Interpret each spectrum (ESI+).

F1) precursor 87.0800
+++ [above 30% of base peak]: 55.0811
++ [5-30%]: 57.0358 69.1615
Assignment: Tentative composition C5H11O+. This scan alone may not settle the call. Some main peaks are unassigned, so the spectrum may be mixed. Observed at 12.1 min.

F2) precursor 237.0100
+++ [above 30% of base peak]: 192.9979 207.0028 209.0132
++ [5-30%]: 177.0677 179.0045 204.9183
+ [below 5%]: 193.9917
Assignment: Likely inorganic or metal-containing ion. This scan alone may not settle the call. Confidence 0.74. Observed at 12.6 min.

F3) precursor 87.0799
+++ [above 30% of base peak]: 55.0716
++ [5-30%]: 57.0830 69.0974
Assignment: Tentative composition C5H11O+. This scan alone may not settle the call. Some main peaks are unassigned, so the spectrum may be mixed. Observed at 13.6 min.

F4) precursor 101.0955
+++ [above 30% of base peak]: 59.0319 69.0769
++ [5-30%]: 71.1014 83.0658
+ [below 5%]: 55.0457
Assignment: The ion is C6H13O+. This scan alone may not settle the call. Some main peaks are unassigned, so the spectrum may be mixed. Observed at 13.6 min.

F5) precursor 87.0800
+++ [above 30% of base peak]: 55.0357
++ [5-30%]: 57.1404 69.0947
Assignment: Tentative composition C5H11O+. Some main peaks are unassigned, so the spectrum may be mixed. Observed at 11.9 min.

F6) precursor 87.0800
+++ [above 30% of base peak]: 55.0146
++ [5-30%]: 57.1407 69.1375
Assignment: Tentative composition C5H11O+. This scan alone may not settle the call. Some main peaks are unassigned, so the spectrum may be mixed. Observed at 12.1 min.

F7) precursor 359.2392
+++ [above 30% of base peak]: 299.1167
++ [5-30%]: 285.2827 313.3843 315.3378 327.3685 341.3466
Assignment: Likely siloxane background ion. This scan alone may not settle the call. Confidence 0.93. Observed at 11.8 min.

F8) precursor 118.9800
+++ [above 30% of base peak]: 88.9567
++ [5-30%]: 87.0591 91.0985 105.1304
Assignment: Likely inorganic or metal-containing ion. This scan alone may not settle the call. Confidence 0.78. Observed at 12.7 min.

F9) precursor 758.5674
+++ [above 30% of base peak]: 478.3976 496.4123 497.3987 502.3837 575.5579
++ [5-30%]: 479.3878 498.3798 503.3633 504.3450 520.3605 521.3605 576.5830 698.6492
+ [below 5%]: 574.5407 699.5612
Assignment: Tentatively the lipid PC 34:2 (C42H80NO8P, [M+H]+). This scan alone may not settle the call. Confidence 0.56. Observed at 13.3 min.
Annotated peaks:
- 478.3976 C26H57NO4P+
- 479.3878 C26H56O5P+
- 496.4123 C26H59NO5P+
- 497.3987 C26H58O6P+
- 504.3450 C26H51NO6P+
- 521.3605 C27H54O7P+
- 574.5407 C34H72NO5+ (C8H9O3P lost)
- 575.5579 C35H76O3P+ (C7H5NO5 lost)

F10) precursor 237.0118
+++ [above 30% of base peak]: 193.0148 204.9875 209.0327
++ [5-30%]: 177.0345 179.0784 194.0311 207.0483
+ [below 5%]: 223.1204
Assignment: Likely inorganic or metal-containing ion. This scan alone may not settle the call. Confidence 0.78. Observed at 13.1 min.

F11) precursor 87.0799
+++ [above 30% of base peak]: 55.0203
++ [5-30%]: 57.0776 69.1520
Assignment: Tentative composition C5H11O+. Some main peaks are unassigned, so the spectrum may be mixed. Observed at 12.2 min.

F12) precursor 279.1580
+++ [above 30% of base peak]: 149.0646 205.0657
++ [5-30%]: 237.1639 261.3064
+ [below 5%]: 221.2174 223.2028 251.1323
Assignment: Tentative composition C16H23O4+. This scan alone may not settle the call. Some main peaks are unassigned, so the spectrum may be mixed. Observed at 12.0 min.

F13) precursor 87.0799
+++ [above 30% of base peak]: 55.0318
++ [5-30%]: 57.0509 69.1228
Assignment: Tentative composition C5H11O+. This scan alone may not settle the call. Some main peaks are unassigned, so the spectrum may be mixed. Observed at 12.5 min.

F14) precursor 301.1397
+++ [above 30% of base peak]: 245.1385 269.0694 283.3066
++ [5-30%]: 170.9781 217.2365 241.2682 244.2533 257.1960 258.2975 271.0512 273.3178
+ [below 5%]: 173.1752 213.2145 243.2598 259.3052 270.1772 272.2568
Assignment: Tentative composition C16H22NaO4+. This ion alone may not settle the call. Some main peaks are unassigned, so the spectrum may be mixed. Observed at 12.0 min.

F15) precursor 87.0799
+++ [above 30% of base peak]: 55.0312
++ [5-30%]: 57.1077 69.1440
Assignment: The ion is C5H11O+. This scan alone may not settle the call. Some main peaks are unassigned, so the spectrum may be mixed. Observed at 12.0 min.

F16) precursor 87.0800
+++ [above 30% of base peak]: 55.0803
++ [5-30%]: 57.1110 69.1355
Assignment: The ion is C5H11O+. This scan alone may not settle the call. Some main peaks are unassigned, so the spectrum may be mixed. Observed at 12.0 min.

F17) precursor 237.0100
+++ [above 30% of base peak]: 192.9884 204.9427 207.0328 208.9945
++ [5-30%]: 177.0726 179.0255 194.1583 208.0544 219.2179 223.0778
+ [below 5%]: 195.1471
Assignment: Likely inorganic or metal-containing ion. This scan alone may not settle the call. Confidence 0.71. Observed at 12.0 min.

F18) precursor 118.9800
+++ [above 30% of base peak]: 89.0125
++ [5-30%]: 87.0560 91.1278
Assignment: Likely inorganic or metal-containing ion. This scan alone may not settle the call. Confidence 0.78. Observed at 11.7 min.

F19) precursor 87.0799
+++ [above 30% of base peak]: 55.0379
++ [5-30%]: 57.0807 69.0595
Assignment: Tentative composition C5H11O+. Some main peaks are unassigned, so the spectrum may be mixed. Observed at 12.2 min.

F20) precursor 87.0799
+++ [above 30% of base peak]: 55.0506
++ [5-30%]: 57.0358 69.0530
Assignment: Tentative composition C5H11O+. Some main peaks are unassigned, so the spectrum may be mixed. Observed at 12.0 min.

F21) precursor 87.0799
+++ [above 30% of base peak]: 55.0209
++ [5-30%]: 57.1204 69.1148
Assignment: Tentative composition C5H11O+. This scan alone may not settle the call. Some main peaks are unassigned, so the spectrum may be mixed. Observed at 13.6 min.

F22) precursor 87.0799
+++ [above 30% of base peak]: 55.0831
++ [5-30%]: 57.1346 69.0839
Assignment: Tentative composition C5H11O+. This scan alone may not settle the call. Some main peaks are unassigned, so the spectrum may be mixed. Observed at 13.6 min.

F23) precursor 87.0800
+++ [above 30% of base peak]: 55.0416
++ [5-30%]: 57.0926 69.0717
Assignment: The ion is C5H11O+. This scan alone may not settle the call. Some main peaks are unassigned, so the spectrum may be mixed. Observed at 11.8 min.

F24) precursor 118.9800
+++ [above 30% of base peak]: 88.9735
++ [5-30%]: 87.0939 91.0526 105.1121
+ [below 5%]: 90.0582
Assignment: Likely inorganic or metal-containing ion. This scan alone may not settle the call. Confidence 0.78. Observed at 13.1 min.

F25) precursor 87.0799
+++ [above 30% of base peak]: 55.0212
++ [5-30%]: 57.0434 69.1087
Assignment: Tentative composition C5H11O+. This scan alone may not settle the call. Some main peaks are unassigned, so the spectrum may be mixed. Observed at 13.7 min.

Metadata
Organism: Homo sapiens
Mass spectrometer: LTQ Orbitrap Velos (Thermo Scientific)
Material: maternal plasma
Data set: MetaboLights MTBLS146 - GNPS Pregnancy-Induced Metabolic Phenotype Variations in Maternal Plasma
Keywords: Homo sapiens
MassIVE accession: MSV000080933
